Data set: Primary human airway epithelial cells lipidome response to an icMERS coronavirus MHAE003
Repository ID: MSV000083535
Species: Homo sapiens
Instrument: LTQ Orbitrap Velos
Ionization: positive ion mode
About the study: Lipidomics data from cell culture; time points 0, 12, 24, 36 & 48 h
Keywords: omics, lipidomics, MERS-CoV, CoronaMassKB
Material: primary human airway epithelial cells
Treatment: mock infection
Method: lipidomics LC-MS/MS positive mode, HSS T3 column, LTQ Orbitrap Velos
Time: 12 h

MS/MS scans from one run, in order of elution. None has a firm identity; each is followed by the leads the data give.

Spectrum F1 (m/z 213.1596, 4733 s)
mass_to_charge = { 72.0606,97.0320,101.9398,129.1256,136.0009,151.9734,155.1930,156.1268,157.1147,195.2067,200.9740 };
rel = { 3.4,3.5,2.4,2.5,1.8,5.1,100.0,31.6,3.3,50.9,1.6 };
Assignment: Tentative composition C11H21N2O2+. A better scan would help confirm this. Much of the strong signal is not assigned to this ion.

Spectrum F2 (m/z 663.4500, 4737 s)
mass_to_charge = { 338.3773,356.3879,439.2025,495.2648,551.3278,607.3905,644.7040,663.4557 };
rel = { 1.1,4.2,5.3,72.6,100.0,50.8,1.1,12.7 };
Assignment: Losses from the precursor: C4H8 to 607.3905. Likely Tris(2,4-di-tert-butylphenyl)phosphate, CC(C)(C)c1ccc(OP(=O)(Oc2ccc(C(C)(C)C)cc2C(C)(C)C)Oc2ccc(C(C)(C)C)cc2C(C)(C)C)c(C(C)(C)C)c1 (C42H63O4P, [M+H]+). Class: Organic phosphoric acids and derivatives.
Possible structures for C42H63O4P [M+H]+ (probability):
  Tris(2,4-di-tert-butylphenyl)phosphate, CC(C)(C)c1ccc(OP(=O)(Oc2ccc(C(C)(C)C)cc2C(C)(C)C)Oc2ccc(C(C)(C)C)cc2C(C)(C)C)c(C(C)(C)C)c1, p=0.80
  tris(3,5-ditert-butylphenyl) phosphate, CC(C)(C)c1cc(OP(=O)(Oc2cc(C(C)(C)C)cc(C(C)(C)C)c2)Oc2cc(C(C)(C)C)cc(C(C)(C)C)c2)cc(C(C)(C)C)c1, p=0.04
  something else, p=0.16

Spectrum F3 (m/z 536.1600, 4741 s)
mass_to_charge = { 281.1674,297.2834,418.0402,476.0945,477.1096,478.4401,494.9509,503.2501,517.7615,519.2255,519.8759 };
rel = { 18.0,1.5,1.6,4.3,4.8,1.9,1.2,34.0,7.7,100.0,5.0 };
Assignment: Likely siloxane background ion. A better scan would help confirm this.

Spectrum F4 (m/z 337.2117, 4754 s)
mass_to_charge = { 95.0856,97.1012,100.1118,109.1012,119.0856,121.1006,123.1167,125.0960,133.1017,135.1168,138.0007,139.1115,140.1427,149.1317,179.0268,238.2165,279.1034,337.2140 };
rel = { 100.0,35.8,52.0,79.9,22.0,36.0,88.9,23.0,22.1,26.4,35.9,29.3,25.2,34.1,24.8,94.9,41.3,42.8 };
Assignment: Low-mass fragments fit 123.1167 C9H15+, 121.1006 C9H13+, 109.1012 C8H13+, 100.1118 C6H14N+, 95.0856 C7H11+. Formula candidates: C18H29N2O4+ 0.29. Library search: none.

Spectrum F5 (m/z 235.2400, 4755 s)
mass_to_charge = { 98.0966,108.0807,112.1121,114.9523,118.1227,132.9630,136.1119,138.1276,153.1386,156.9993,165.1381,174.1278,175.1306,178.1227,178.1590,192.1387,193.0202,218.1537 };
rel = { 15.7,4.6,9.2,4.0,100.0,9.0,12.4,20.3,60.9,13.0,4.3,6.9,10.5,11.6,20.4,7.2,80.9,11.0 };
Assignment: Possibly a dimer of the ion at 118.1227. Low-mass fragments fit 118.1227 C6H16NO+. No confident formula. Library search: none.

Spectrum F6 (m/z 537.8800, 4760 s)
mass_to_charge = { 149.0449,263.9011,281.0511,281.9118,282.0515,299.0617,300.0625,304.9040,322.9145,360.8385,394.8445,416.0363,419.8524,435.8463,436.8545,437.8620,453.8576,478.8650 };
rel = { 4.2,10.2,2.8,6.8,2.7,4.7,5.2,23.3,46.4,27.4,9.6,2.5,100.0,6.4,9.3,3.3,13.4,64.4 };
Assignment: Likely inorganic or metal-containing ion.

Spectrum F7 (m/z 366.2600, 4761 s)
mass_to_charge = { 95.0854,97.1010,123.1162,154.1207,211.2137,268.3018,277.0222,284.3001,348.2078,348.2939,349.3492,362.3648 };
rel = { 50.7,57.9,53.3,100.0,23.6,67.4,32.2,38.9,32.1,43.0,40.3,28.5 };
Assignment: Low-mass fragments fit 123.1162 C9H15+, 97.1010 C7H13+, 95.0854 C7H11+. No confident formula. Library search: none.

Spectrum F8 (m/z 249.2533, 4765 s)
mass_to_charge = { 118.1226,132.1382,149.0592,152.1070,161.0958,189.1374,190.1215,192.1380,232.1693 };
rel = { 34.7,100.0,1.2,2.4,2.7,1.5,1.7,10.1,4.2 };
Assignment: Low-mass fragments fit 132.1382 C7H18NO+, 118.1226 C6H16NO+. No confident formula. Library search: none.

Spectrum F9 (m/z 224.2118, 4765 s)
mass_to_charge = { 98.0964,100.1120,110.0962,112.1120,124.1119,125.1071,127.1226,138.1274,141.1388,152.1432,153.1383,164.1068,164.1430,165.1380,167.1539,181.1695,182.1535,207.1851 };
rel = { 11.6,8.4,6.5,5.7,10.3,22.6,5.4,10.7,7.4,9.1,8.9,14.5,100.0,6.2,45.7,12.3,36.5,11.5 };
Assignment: Losses from the precursor: NH3 to 207.1851. Main product ions: 167.1539 C10H19N2+, 164.1430 C11H18N+. C13H26N3+; most likely C13H25N3 as [M+H]+. No structure assigned.
Possible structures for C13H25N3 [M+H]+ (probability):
  CC(C)C1N2CC3(C)CN1CC(C)(C2)C3N, p=0.11
  something else, p=0.89

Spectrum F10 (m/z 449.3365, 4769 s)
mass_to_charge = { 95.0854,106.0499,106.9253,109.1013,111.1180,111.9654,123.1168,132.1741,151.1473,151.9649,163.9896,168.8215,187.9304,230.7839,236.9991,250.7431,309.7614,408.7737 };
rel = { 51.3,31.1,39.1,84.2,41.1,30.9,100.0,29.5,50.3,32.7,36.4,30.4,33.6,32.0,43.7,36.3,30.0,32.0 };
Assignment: Peaks explained: 123.1168 C9H15+, 109.1013 C8H13+, 95.0854 C7H11+. Tentative composition C26H45N2O4+.

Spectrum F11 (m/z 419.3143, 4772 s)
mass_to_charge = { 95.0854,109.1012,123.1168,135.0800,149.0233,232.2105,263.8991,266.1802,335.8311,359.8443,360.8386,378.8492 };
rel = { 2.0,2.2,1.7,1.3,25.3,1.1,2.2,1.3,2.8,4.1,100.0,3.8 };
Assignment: C26H43O4+; most likely C26H42O4 as [M+H]+. No structure assigned. Much of the strong signal is not assigned to this ion.

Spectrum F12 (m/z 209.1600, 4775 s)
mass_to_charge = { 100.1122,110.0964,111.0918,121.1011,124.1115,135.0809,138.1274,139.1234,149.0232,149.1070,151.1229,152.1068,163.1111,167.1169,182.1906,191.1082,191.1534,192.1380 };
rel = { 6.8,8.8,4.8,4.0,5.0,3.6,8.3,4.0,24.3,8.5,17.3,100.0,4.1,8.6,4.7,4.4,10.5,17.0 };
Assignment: No confident formula. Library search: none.

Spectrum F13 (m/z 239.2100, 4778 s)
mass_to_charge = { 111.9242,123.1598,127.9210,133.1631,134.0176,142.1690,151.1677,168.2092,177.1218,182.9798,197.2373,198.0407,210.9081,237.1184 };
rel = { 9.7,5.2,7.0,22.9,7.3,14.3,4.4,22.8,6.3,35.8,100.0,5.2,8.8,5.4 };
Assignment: The ion is C14H27N2O+. A better scan would help confirm this. Much of the strong signal is not assigned to this ion.

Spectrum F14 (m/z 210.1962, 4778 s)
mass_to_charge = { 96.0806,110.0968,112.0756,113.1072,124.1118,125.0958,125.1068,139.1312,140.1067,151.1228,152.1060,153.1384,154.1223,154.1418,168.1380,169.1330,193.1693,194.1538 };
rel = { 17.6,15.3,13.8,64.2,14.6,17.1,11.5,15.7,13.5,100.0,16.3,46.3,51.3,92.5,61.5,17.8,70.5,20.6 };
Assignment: Losses from the precursor: NH3 to 193.1693, C3H9N to 151.1228. C12H24N3+; most likely C12H23N3 as [M+H]+. No structure assigned. A better scan would help confirm this.

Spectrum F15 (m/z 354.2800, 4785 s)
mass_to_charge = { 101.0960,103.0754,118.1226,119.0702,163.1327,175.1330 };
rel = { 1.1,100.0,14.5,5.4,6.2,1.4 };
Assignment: Low-mass fragments fit 163.1327 C8H19O3+, 119.0702 C5H11O3+, 118.1226 C6H16NO+. No confident formula. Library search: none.

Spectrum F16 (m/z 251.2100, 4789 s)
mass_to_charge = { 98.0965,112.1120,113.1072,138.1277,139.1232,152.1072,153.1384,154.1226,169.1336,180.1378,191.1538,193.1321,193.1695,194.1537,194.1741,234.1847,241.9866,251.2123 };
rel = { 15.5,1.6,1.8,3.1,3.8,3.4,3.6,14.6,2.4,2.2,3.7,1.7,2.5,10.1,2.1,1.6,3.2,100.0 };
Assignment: Losses from the precursor: NH3 to 234.1847. Low-mass fragments fit 153.1384 C9H17N2+, 138.1277 C9H16N+, 113.1072 C6H13N2+, 112.1120 C7H14N+, 98.0965 C6H12N+. Formula candidates: C15H27N2O+ 0.77. If right, neutral C15H26N2O, [M+H]+. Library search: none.

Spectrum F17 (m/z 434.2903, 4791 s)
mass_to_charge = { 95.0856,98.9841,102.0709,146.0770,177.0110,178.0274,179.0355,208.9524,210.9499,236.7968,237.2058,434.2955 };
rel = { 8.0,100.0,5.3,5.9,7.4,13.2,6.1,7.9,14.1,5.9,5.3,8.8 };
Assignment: Tentative composition C25H40NO5+. A better scan would help confirm this.

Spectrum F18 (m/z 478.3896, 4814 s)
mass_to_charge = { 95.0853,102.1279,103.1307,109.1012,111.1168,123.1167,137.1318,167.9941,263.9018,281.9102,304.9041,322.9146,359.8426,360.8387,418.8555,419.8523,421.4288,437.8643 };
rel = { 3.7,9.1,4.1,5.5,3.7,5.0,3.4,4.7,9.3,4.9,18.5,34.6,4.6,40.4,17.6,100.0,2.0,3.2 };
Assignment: Low-mass fragments fit 109.1012 C8H13+, 102.1279 C6H16N+. No confident formula. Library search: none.

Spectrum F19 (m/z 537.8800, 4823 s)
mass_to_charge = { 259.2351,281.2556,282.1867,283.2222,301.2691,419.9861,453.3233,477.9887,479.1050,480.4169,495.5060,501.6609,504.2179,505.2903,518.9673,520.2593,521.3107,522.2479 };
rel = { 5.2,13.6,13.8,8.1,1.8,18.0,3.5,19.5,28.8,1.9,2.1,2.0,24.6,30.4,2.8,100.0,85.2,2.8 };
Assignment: Likely inorganic or metal-containing ion. A better scan would help confirm this.

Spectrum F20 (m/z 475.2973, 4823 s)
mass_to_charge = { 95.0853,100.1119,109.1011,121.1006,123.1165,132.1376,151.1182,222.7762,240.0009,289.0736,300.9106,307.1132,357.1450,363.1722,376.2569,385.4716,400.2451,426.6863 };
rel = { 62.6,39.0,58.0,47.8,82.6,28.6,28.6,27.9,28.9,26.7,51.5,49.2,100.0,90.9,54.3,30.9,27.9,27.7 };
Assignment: Low-mass fragments fit 123.1165 C9H15+, 121.1006 C9H13+, 109.1011 C8H13+, 100.1119 C6H14N+, 95.0853 C7H11+. No confident formula. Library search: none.

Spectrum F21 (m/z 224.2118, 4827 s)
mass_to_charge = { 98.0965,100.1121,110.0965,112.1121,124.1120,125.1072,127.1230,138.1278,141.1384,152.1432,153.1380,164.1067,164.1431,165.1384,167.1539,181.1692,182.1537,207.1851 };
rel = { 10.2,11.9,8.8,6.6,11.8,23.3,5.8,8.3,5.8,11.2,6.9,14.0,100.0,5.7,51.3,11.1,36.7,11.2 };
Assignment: Losses from the precursor: NH3 to 207.1851. C13H26N3+; most likely C13H25N3 as [M+H]+. No structure assigned.
Possible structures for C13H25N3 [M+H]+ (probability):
  CC(C)C1N2CC3(C)CN1CC(C)(C2)C3N, p=0.11
  something else, p=0.89

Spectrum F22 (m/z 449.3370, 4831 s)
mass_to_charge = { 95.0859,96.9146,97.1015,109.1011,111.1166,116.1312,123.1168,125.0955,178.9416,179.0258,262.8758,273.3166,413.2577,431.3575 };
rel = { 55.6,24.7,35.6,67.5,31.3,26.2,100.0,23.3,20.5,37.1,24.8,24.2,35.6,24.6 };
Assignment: Tentative composition C26H45N2O4+. A better scan would help confirm this.

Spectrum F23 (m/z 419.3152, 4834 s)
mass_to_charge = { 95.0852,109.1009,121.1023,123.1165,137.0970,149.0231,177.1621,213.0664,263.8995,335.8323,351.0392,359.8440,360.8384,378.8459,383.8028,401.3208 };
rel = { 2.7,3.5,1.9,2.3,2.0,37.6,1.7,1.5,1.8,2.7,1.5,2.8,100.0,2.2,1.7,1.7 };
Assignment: C26H43O4+; most likely C26H42O4 as [M+H]+. No structure assigned. Much of the strong signal is not assigned to this ion.

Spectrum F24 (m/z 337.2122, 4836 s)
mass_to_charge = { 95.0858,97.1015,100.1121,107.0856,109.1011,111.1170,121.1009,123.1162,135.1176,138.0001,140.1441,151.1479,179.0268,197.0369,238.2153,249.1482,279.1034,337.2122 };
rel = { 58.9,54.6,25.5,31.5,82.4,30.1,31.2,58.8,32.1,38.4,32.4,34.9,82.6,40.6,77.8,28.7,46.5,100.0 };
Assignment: Low-mass fragments fit 151.1479 C11H19+, 123.1162 C9H15+, 109.1011 C8H13+, 97.1015 C7H13+, 95.0858 C7H11+. No confident formula. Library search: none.

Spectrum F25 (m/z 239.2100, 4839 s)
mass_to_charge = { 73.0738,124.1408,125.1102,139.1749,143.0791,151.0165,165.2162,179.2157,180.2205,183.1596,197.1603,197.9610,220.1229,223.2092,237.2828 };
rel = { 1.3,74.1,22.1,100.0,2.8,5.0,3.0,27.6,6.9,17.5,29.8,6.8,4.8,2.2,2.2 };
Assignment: The ion is C14H27N2O+. A better scan would help confirm this. Much of the strong signal is not assigned to this ion.
